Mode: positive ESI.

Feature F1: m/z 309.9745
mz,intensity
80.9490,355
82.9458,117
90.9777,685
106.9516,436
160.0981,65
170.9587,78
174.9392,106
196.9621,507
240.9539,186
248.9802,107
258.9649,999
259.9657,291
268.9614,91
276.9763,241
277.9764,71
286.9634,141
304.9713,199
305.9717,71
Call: Reads as inorganic or metal-containing ion. Observed at 1.0 min.

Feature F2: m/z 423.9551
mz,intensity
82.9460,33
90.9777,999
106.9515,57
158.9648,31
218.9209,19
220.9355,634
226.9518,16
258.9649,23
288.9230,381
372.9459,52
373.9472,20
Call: Reads as inorganic or metal-containing ion. Observed at 1.0 min.

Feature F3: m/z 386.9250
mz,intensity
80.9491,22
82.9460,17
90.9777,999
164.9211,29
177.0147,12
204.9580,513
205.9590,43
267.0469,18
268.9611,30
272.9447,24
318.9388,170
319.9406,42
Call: Reads as inorganic or metal-containing ion. Observed at 1.0 min.

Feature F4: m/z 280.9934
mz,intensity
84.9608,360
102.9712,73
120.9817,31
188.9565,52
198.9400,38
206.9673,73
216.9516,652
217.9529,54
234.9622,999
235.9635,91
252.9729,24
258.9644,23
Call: Reads as inorganic or metal-containing ion. Observed at 0.9 min.

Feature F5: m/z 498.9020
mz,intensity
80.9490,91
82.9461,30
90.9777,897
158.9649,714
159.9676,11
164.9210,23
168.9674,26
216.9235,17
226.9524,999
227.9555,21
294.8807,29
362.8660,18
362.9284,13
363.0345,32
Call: Probably not a sample metabolite as such: salt cluster ion, C7H3O10F6Na6+. Observed at 1.0 min.

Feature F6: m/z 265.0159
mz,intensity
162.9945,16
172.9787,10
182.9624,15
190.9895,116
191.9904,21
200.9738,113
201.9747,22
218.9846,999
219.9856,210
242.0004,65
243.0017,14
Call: Reads as metal adduct ion. Observed at 0.9 min.

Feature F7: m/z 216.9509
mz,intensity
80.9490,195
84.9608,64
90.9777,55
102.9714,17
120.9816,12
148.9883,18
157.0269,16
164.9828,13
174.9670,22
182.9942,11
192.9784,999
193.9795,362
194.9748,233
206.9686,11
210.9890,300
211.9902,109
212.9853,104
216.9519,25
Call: Reads as inorganic or metal-containing ion. Observed at 0.9 min.

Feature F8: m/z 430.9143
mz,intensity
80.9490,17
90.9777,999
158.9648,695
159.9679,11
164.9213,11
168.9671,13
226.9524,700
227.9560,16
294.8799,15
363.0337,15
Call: Reads as inorganic or metal-containing ion. Observed at 1.0 min.

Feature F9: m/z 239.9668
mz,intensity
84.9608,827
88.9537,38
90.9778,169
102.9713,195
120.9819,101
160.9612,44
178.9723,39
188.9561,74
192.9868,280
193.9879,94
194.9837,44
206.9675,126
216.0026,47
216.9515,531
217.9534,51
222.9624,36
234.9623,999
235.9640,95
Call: Reads as inorganic or metal-containing ion. Observed at 0.9 min.

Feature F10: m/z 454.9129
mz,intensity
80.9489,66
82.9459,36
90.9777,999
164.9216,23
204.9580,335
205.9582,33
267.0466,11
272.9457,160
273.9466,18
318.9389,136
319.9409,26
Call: Reads as inorganic or metal-containing ion. Observed at 1.0 min.

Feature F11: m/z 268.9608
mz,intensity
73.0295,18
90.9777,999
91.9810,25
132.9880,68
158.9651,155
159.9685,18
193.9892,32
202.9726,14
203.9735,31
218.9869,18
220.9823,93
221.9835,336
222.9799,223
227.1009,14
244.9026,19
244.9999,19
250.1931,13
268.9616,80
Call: Reads as inorganic or metal-containing ion. Observed at 1.0 min.

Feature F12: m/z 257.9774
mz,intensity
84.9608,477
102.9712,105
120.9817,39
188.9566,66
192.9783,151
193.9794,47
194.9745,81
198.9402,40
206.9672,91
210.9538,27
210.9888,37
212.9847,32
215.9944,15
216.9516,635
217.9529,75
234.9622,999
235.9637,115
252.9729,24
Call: Reads as inorganic or metal-containing ion. Observed at 0.9 min.

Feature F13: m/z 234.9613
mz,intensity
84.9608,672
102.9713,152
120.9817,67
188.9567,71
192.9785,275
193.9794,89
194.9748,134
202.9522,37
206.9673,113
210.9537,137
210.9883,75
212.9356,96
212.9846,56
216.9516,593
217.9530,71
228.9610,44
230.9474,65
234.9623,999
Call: Reads as inorganic or metal-containing ion. Observed at 0.9 min.

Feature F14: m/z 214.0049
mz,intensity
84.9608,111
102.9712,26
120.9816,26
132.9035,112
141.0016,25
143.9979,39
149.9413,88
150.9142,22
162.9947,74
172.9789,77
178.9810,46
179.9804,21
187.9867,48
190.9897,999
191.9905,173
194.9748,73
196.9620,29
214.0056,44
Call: Reads as inorganic or metal-containing ion. Observed at 0.9 min.

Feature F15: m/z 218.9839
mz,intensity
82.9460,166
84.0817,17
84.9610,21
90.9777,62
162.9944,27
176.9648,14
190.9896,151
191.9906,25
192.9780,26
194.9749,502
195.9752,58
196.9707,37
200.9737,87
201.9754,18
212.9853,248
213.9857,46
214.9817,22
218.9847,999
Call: Reads as inorganic or metal-containing ion. Observed at 0.9 min.

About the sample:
Listed for the study as a whole: Synechococcus, environmental samples
Mass spectrometer: Q Exactive
This injection: method: Pos mode, MS2; material: marine DOM
Title: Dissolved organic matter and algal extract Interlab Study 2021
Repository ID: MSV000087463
